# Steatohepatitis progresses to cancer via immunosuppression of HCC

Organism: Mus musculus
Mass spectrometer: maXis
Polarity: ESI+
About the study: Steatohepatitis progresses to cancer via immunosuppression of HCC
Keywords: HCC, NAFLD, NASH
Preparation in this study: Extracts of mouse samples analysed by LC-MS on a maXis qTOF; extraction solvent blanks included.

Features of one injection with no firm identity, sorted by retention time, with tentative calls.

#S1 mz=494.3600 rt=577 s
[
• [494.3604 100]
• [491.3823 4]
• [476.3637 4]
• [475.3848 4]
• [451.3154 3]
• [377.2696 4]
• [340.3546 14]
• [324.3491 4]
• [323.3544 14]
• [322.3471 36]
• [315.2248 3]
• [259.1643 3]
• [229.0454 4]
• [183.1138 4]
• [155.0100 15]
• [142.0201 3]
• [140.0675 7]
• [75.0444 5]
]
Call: Ion formula probably C25H53NO6P+. Likely class: Glycerophospholipids. Confidence 0.66.
Fragment ions: 494.3604 C25H53NO6P+ (precursor); 451.3154 C23H48O6P+; 340.3546 C22H46NO+; 322.3471 C22H44N+; 183.1138 C7H20O3P+; 155.0100 C3H8O5P+; 75.0444 C3H7O2+

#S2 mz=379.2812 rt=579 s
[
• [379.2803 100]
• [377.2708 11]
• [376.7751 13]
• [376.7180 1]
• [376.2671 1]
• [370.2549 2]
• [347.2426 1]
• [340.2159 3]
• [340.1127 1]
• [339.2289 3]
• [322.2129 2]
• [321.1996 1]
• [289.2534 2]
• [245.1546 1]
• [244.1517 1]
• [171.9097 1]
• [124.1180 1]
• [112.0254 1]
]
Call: The ion is C21H40NaO4+. Another ion of the same compound would help confirm this.

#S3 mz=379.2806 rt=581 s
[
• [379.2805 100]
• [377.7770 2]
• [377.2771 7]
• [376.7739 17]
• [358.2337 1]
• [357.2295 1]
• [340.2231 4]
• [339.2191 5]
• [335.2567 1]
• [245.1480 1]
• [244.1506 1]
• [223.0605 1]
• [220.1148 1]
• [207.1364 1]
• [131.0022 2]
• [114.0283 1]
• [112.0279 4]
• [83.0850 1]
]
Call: Ion formula probably C21H40NaO4+.

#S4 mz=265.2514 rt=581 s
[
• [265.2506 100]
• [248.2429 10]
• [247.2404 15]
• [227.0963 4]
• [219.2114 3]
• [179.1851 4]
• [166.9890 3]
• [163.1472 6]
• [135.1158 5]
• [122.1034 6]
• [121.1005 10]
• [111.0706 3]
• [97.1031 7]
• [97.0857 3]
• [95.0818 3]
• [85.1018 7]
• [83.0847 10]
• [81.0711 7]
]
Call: The ion is C18H33O+.

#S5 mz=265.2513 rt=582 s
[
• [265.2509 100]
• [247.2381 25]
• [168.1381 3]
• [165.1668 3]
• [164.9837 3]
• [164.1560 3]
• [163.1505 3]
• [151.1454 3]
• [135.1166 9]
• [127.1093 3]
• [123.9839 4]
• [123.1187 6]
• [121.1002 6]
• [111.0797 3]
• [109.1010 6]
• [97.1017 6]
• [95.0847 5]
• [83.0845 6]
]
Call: The ion is C18H33O+. Possibly formed in the source.

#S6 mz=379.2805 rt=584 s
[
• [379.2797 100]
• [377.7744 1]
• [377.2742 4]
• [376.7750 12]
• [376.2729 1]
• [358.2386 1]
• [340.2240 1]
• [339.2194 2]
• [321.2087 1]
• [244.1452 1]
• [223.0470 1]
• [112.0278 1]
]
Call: Ion formula probably C21H40NaO4+.

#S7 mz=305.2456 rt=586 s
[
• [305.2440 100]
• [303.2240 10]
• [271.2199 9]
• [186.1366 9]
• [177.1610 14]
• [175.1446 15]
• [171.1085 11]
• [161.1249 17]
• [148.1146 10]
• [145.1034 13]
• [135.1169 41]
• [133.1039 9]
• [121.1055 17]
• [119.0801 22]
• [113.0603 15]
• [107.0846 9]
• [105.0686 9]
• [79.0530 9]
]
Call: The ion is C20H33O2+.

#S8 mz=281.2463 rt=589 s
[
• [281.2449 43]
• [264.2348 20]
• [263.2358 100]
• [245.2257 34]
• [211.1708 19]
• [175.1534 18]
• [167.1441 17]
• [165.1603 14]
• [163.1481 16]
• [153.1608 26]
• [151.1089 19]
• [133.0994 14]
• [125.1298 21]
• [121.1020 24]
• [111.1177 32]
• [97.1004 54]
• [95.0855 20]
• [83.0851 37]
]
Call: The ion is C18H33O2+. This scan alone may not settle the call.

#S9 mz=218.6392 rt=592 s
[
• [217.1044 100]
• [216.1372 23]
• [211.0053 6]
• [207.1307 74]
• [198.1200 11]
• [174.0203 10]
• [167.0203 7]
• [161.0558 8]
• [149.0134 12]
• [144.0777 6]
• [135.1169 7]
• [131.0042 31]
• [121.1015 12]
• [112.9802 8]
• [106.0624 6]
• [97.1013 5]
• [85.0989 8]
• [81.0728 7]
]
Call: Not annotated.

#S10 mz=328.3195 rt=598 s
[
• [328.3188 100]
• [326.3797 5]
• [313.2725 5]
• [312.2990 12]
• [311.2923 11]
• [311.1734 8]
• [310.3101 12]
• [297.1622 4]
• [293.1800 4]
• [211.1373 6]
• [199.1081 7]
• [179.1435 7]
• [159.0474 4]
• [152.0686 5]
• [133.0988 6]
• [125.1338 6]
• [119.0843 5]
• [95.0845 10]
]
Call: The ion is C20H42NO2+.

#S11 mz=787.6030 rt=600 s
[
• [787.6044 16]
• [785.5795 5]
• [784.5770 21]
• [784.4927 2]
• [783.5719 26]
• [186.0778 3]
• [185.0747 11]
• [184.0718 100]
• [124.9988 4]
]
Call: The ion is C44H85NO8P+. Likely class: Glycerophospholipids. What was isolated is the M+1 isotope of that ion. Confidence 0.90.

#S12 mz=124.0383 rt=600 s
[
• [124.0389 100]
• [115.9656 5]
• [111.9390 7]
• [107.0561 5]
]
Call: Ion formula probably C6H6NO2+. This scan alone may not settle the call.

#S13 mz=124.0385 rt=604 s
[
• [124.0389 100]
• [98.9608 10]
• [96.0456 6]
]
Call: The ion is C6H6NO2+. This scan alone may not settle the call.

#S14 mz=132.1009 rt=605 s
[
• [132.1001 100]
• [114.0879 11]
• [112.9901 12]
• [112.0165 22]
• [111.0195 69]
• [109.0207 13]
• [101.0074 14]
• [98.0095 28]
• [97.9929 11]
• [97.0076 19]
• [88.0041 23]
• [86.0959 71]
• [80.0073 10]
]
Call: Ion C6H14NO2+, likely [M+H]+ of C6H13NO2; structure open. Some main peaks are unassigned, so the spectrum may be mixed.

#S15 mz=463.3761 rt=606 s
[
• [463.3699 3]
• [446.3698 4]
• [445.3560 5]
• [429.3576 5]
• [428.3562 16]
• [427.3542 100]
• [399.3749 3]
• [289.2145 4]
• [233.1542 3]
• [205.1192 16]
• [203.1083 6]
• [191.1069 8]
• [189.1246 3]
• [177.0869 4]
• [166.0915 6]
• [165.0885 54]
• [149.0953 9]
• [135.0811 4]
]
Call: Ion formula probably C29H51O4+. This scan alone may not settle the call. Confidence 0.89.
Fragment ions: 427.3542 C29H47O2+; 289.2145 C19H29O2+; 191.1069 C12H15O2+; 149.0953 C10H13O+; 135.0811 C9H11O+

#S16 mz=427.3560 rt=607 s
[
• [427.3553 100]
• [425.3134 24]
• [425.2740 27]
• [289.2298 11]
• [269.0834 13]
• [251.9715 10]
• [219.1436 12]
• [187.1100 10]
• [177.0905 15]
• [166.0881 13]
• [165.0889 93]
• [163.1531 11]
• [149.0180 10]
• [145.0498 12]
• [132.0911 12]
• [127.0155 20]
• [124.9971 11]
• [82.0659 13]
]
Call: Ion formula probably C29H47O2+.

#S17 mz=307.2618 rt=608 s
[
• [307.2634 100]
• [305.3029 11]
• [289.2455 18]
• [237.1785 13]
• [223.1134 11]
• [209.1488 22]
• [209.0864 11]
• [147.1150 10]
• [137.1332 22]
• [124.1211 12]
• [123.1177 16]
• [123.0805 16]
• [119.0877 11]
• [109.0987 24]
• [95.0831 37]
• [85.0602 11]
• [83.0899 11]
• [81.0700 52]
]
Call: The ion is C20H35O2+.

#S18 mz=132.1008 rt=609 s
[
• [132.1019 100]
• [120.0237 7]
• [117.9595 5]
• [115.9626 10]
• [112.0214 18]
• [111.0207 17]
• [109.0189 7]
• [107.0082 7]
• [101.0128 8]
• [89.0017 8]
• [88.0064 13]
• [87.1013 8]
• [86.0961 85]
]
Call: Tentatively Leucine, CC(C)CC(N)C(=O)O or a related isomer (C6H13NO2, [M+H]+). Likely class: Carboxylic acids and derivatives. Confidence 0.60.
Chance of each structure for C6H13NO2 [M+H]+: 0.60 Leucine, CC(C)CC(N)C(=O)O; 0.08 Isoleucine, CCC(C)C(N)C(=O)O; 0.32 something else
Fragment ions: 132.1019 C6H14NO2+ (precursor); 86.0961 C5H12N+

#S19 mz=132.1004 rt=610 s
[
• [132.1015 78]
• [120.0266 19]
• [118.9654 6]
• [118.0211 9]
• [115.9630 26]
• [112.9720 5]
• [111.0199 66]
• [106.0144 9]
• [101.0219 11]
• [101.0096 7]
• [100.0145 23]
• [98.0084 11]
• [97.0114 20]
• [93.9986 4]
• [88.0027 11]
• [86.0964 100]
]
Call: The ion is C6H14NO2+. This scan alone may not settle the call. Some main peaks are unassigned, so the spectrum may be mixed.

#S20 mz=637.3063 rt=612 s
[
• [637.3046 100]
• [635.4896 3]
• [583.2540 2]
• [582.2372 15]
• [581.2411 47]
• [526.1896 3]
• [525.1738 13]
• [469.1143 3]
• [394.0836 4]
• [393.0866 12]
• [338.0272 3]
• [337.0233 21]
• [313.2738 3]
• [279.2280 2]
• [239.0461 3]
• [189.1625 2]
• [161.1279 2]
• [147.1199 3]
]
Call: Ion formula probably C33H51O8P2+. Confidence 0.58.
Chance of each structure for C33H50O8P2 [M+H]+: 0.47 CC(C)(C)c1ccc(OP2(=O)OCC3(CO2)COP(=O)(Oc2ccc(C(C)(C)C)cc2C(C)(C)C)OC3)c(C(C)(C)C)c1; 0.53 something else
Fragment ions: 637.3046 C33H51O8P2+ (precursor); 583.2540 C29H45O8P2+; 581.2411 C29H43O8P2+; 525.1738 C25H35O8P2+; 469.1143 C21H27O8P2+; 393.0866 C15H23O8P2+; 313.2738 C19H37O3+; 189.1625 C14H21+

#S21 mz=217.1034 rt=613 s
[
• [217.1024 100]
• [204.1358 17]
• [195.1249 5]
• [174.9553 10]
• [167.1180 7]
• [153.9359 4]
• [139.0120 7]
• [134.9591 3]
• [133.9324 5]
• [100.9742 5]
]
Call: Unknown.

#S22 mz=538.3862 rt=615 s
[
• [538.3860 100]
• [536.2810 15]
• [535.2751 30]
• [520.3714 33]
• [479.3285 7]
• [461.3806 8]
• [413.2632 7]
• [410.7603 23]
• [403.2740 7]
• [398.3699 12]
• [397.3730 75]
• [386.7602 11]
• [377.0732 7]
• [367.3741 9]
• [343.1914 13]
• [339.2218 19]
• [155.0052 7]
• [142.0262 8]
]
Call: Ion formula probably C27H57NO7P+.

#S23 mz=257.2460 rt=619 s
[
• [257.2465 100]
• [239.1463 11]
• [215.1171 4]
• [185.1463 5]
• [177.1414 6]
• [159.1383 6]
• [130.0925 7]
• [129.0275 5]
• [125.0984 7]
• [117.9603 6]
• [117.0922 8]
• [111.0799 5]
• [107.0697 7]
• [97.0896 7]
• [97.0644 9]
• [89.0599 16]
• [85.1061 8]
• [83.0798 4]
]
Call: Ion C16H33O2+, likely [M+H]+ of C16H32O2; structure open.

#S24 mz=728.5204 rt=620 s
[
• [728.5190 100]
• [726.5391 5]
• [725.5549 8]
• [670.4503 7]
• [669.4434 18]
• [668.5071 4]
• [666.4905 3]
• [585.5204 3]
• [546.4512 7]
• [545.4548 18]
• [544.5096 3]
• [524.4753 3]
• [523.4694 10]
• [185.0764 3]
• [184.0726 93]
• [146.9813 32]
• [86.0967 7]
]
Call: Ion formula probably C38H76NNaO8P+. Confidence 0.75.
Fragment ions: 728.5190 C38H76NNaO8P+ (precursor); 669.4434 C35H67NaO8P+; 146.9813 C2H5NaO4P+; 86.0967 C5H12N+

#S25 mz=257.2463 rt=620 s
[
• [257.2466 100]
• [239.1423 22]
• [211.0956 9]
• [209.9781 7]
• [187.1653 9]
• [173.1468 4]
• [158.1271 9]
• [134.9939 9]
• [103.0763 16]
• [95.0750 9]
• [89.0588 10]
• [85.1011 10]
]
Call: Ion C16H33O2+, likely [M+H]+ of C16H32O2; structure open.
